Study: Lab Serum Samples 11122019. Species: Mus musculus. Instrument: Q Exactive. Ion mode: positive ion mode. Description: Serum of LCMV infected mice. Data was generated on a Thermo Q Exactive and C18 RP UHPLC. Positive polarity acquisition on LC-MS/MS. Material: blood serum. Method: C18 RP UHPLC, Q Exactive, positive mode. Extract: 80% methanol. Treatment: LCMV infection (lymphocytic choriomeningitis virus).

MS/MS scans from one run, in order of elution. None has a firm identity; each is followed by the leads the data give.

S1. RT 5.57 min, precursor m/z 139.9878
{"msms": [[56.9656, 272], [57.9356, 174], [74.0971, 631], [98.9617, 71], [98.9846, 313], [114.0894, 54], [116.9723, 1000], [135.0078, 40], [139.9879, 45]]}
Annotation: Likely inorganic or metal-containing ion. Estimated probability 0.80.

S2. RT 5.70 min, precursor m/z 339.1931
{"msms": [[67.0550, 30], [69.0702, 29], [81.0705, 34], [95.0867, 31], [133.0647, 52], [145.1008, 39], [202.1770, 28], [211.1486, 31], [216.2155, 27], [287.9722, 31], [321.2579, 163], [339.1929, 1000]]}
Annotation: Tentative composition C20H28NaO3+. This scan alone may not settle the call.

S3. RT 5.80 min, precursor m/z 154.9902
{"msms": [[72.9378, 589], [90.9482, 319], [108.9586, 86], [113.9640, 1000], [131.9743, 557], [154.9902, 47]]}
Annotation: Likely inorganic or metal-containing ion. Estimated probability 0.80.

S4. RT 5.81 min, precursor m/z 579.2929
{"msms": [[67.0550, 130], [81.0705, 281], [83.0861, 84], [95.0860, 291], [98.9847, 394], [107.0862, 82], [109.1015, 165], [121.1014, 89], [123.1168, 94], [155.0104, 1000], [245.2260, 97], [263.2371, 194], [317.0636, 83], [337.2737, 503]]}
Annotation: Fragments: 337.2737 C21H37O3+, 155.0104 C3H8O5P+. Tentative composition C27H48O11P+. Estimated probability 0.81.

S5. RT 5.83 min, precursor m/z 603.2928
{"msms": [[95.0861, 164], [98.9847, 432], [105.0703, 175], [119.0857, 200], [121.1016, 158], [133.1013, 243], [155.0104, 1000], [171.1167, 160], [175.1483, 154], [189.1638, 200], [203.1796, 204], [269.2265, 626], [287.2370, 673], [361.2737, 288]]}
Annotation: Assigned ions: 287.2370 C20H31O+, 155.0104 C3H8O5P+. Tentative composition C29H48O11P+. Estimated probability 0.69.

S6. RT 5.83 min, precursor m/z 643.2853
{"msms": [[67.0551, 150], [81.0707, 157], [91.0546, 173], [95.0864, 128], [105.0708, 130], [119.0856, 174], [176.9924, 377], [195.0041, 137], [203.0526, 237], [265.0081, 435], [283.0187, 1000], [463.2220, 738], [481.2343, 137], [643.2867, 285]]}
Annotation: Main product ions: 463.2220 C23H37NaO6P+, 283.0187 C6H13NaO9P+, 265.0081 C6H11NaO8P+. A weak lead: LPI 20:4, C29H49O12P, [M+Na]+. Estimated probability 0.50.

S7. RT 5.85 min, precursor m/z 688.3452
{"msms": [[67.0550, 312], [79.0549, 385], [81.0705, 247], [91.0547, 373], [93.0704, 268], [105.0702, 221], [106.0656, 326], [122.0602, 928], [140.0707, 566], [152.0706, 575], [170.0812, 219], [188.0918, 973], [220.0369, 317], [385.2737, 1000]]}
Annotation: Main product ions: 385.2737 C25H37O3+, 188.0918 C8H14NO4+. [M+H]+ of C33H54NO12P; a weak lead is CCC=CCC=CCC=CCC=CCC=CCC=CCCC(=O)OC(CO)COP(=O)(O)OCCNCC1(O)OCC(O)C(O)C1O or something close to it. Estimated probability 0.52.
Ranked candidates for C33H54NO12P [M+H]+: CCC=CCC=CCC=CCC=CCC=CCC=CCCC(=O)OCC(O)COP(=O)(O)OCCNCC1(O)OCC(O)C(O)C1O 0.30 | CCC=CCC=CCC=CCC=CCC=CCC=CCCC(=O)OC(CO)COP(=O)(O)OCCNCC1(O)OCC(O)C(O)C1O 0.29 | something else 0.41

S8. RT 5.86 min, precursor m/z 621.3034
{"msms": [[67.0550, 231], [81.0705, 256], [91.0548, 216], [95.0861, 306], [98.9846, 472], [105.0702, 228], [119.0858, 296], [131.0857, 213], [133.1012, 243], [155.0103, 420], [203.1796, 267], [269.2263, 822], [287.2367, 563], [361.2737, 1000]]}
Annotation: Peaks explained: 361.2737 C23H37O3+, 269.2263 C20H29+. A weak lead: LPI 20:4, C29H49O12P, [M+H]+. Estimated probability 0.64.

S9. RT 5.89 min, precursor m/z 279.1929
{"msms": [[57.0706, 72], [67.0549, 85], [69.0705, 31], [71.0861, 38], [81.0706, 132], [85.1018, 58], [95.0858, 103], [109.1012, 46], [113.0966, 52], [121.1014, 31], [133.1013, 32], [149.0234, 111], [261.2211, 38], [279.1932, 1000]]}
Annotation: Tentative composition C15H28NaO3+. Another ion of the same compound would help confirm this. Estimated probability 0.73.

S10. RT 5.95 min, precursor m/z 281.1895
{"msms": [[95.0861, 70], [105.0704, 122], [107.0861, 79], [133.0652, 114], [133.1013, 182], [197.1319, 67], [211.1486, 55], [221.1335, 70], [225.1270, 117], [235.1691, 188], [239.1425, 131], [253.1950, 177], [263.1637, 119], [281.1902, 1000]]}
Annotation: The ion is C20H25O+. This scan alone may not settle the call. Estimated probability 0.96.

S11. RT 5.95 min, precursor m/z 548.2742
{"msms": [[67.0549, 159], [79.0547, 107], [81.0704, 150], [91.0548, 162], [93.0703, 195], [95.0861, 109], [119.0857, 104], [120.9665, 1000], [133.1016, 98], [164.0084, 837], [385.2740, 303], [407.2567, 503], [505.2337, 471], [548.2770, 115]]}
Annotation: Assigned ions: 505.2337 C25H39NaO7P+, 164.0084 C2H8NNaO4P+. The ion is C27H44NNaO7P+. Likely class: Glycerophospholipids. Estimated probability 0.99.

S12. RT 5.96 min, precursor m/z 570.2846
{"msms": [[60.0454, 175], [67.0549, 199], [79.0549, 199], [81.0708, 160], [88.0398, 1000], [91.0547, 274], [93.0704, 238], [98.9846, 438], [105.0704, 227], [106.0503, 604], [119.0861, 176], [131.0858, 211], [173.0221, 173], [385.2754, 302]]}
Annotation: Fragments: 385.2754 C25H37O3+, 106.0503 C3H8NO3+, 98.9846 H4O4P+, 88.0398 C3H6NO2+. A weak lead: LPS 22:6, C28H44NO9P, [M+H]+. Estimated probability 0.57.

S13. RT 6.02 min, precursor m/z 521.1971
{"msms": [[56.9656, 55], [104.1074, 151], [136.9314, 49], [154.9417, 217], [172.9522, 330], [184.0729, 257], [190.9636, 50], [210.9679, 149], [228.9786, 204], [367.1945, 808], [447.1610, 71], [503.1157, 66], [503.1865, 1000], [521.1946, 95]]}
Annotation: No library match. No confident formula. Precursor loses H2O to 503.1865. By mass alone: 104.1074 C5H14NO+. Often a marker: 104.1074 (choline); isomers are possible.

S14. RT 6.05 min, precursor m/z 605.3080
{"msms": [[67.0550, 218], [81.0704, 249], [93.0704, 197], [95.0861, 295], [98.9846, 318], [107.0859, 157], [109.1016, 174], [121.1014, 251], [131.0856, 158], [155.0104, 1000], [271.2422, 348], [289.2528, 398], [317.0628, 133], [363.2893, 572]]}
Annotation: Main product ions: 363.2893 C23H39O3+, 155.0104 C3H8O5P+. Tentative composition C29H50O11P+. Estimated probability 0.71.

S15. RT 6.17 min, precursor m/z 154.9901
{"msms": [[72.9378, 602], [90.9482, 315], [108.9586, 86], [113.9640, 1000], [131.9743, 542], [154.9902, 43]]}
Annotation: Likely inorganic or metal-containing ion. Estimated probability 0.80.
